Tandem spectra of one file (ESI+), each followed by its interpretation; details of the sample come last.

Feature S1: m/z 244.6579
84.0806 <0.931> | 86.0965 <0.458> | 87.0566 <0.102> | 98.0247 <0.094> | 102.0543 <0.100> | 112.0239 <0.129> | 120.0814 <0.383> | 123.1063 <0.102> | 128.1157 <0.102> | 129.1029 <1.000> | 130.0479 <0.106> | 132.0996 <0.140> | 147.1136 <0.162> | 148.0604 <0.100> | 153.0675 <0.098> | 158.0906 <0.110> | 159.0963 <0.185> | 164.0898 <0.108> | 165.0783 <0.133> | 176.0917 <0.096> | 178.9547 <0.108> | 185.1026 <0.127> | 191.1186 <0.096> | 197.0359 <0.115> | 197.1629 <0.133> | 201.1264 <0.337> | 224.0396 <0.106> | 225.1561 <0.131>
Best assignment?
Formula: undetermined. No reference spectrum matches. Retention time: 1.8 min.

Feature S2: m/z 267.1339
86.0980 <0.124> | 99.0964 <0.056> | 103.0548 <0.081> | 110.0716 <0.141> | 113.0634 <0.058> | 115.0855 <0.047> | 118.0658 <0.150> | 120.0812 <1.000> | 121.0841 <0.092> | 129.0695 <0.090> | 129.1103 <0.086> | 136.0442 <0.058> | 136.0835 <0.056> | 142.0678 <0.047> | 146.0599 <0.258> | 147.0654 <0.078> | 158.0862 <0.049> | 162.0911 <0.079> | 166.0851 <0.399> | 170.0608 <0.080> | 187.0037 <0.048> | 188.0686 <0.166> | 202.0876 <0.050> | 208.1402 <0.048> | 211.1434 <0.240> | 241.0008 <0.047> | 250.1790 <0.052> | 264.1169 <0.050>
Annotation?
Ion formula probably C13H19N2O4+. Retention time: 1.9 min.
Annotated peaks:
211.1434: C11H19N2O2+
170.0608: C11H8NO+
162.0911: C10H12NO+
146.0599: C9H8NO+
129.0695: C10H9+
120.0812: C8H10N+
118.0658: C8H8N+
103.0548: C8H7+

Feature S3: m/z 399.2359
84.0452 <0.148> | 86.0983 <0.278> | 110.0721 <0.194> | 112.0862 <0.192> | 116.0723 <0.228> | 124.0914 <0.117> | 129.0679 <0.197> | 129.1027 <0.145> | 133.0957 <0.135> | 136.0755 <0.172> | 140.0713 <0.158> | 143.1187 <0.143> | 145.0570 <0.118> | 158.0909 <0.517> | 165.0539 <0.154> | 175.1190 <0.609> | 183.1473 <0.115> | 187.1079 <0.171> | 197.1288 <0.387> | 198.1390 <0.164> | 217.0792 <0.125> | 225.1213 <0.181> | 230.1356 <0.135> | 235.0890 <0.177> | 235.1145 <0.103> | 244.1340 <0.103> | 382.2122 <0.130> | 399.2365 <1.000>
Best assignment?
[M+H]+ of C17H30N6O5; a weak lead is Pyroglutamylisoleucylarginine, CCC(C)C(NC(=O)C1CCC(=O)N1)C(=O)NC(CCCN=C(N)N)C(=O)O or something close to it. Retention time: 1.9 min.
Annotated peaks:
399.2365: C17H31N6O5+ precursor
235.1145: C6H15N6O4+
225.1213: C9H15N5O2+•
197.1288: C10H17N2O2+
187.1079: C8H15N2O3+
175.1190: C6H15N4O2+
165.0539: C9H9O3+
143.1187: C7H15N2O+
140.0713: C7H10NO2+
136.0755: C8H10NO+
129.1027: C6H13N2O+
112.0862: C5H10N3+
110.0721: C5H8N3+
84.0452: C4H6NO+
Chance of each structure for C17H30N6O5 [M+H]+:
Pyroglutamylisoleucylarginine, CCC(C)C(NC(=O)C1CCC(=O)N1)C(=O)NC(CCCN=C(N)N)C(=O)O: 0.20
CC(C)CC(NC(=O)C1CCC(=O)N1)C(=O)NC(CCCN=C(N)N)C(=O)O: 0.10
other: 0.70

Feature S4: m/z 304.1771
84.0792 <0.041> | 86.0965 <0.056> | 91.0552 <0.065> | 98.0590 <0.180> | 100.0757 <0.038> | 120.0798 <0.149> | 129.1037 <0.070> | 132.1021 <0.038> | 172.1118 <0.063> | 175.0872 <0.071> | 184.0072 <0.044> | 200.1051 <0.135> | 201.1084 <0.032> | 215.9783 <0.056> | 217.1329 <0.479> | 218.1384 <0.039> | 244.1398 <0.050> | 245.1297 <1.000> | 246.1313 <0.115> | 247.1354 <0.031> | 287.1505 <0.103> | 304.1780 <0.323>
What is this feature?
Likely N=C(N)NCCCC1NC(=O)C(Cc2ccccc2)NC1=O or a close isomer (C15H21N5O2, [M+H]+). Likely class: Carboxylic acids and derivatives. Retention time: 1.9 min.
Annotated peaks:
304.1780: C15H22N5O2+ precursor
287.1505: C15H19N4O2+
245.1297: C14H17N2O2+
217.1329: C13H17N2O+
200.1051: C11H12N4+•
175.0872: C10H11N2O+
172.1118: C12H14N+
120.0798: C8H10N+
91.0552: C7H7+
86.0965: C5H12N+
Chance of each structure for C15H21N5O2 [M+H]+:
N=C(N)NCCCC1NC(=O)C(Cc2ccccc2)NC1=O: 0.74
other: 0.26

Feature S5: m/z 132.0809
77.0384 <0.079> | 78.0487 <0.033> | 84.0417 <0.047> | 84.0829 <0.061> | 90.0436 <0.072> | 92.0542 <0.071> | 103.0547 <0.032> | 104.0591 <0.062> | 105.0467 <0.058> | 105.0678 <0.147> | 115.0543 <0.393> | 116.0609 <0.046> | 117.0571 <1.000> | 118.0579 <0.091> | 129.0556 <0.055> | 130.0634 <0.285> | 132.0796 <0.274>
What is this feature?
The ion is C9H10N+. A better scan would help confirm this. Retention time: 1.9 min.
Annotated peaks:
132.0796: C9H10N+ precursor
117.0571: C8H7N+•
115.0543: C9H7+
77.0384: C6H5+

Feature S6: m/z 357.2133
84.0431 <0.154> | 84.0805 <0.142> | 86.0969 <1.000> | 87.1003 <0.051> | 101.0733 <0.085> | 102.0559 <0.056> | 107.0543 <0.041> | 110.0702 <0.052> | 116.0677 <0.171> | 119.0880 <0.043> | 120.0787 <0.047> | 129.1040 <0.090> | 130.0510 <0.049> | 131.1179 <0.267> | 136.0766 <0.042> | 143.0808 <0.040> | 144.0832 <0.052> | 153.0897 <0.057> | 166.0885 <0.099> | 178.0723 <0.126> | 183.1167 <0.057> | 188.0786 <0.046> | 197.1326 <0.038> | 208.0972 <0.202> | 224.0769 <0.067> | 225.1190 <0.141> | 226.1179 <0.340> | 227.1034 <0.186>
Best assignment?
[M+H]+ of C16H28N4O5; a weak lead is Ile-Gln-Pro, CCC(C)C(N)C(=O)NC(CCC(N)=O)C(=O)N1CCCC1C(=O)O or something close to it. Retention time: 1.9 min.
Annotated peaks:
227.1034: C10H15N2O4+
226.1179: C10H16N3O3+
225.1190: C6H17N4O5+
208.0972: C11H14NO3+
183.1167: C14H15+
136.0766: C8H10NO+
131.1179: C6H15N2O+
102.0559: C4H8NO2+
86.0969: C5H12N+
84.0805: C5H10N+

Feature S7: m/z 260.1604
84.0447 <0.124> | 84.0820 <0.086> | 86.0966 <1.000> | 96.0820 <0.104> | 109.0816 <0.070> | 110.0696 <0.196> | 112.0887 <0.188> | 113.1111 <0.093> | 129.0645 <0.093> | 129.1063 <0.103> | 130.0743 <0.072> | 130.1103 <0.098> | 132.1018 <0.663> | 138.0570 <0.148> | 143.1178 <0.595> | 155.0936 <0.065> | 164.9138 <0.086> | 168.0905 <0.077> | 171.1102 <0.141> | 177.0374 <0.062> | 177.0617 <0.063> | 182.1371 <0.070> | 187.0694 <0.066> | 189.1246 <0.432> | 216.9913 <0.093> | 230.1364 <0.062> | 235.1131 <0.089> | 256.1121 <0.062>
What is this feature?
Ion C11H22N3O4+, likely [M+H]+ of C11H21N3O4; structure open. Retention time: 1.9 min.
Annotated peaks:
143.1178: C7H15N2O+
132.1018: C6H14NO2+
86.0966: C5H12N+
84.0447: C4H6NO+
Chance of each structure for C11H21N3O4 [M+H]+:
Gly-Ala-Ile, CCC(C)C(NC(=O)C(C)NC(=O)CN)C(=O)O: 0.07
Ala-Gly-Ile, CCC(C)C(NC(=O)CNC(=O)C(C)N)C(=O)O: 0.07
Gly-Ile-Ala, CCC(C)C(NC(=O)CN)C(=O)NC(C)C(=O)O: 0.06
other: 0.80

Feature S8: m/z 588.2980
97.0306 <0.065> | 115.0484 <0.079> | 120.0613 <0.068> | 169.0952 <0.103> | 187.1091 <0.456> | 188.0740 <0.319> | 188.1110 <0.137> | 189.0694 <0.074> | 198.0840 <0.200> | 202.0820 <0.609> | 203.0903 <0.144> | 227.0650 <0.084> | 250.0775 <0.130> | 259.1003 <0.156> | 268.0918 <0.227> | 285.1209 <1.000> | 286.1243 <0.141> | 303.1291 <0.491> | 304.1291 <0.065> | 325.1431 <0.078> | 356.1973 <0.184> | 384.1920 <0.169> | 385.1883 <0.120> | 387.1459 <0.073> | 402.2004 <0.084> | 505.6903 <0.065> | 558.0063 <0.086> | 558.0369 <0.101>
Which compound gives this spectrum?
Ion C24H42N7O10+, likely [M+H]+ of C24H41N7O10; structure open. Retention time: 2.0 min.
Annotated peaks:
384.1920: C21H26N3O4+
268.0918: C11H14N3O5+
250.0775: C6H12N5O6+
202.0820: C7H12N3O4+
189.0694: C15H9+
169.0952: C6H11N5O+•

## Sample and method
Source given for the study: multiple bacteria species
Mass spectrometer: maXis
Study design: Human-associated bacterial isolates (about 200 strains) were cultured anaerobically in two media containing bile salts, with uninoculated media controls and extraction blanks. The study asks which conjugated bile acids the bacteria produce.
Strain: Bacteroides sp. 9_1_42FAA
Method: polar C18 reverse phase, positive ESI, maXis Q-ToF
Time: 72 h anaerobic incubation
Medium: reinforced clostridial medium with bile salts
Material: bacterial culture
Extract: methanol
Study: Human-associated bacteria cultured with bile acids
